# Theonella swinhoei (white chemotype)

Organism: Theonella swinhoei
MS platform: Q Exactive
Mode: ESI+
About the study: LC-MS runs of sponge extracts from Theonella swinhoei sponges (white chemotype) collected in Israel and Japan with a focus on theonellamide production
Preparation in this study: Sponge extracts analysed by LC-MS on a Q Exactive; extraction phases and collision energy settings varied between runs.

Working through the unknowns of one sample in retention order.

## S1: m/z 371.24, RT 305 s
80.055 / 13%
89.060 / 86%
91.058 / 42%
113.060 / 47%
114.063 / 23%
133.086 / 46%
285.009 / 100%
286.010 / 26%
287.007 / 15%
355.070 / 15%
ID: Reads as siloxane background ion. This scan alone may not settle the call.

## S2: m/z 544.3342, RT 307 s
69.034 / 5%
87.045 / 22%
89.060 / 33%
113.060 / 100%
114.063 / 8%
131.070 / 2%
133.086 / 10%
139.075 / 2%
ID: Low-mass fragments fit 113.060 C6H9O2+, 89.060 C4H9O2+, 87.045 C4H7O2+.

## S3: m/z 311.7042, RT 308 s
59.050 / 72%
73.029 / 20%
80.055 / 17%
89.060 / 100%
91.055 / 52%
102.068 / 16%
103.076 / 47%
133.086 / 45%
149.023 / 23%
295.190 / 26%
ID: Low-mass fragments fit 103.076 C5H11O2+, 91.055 C7H7+, 89.060 C4H9O2+, 73.029 C3H5O2+, 59.050 C3H7O+.
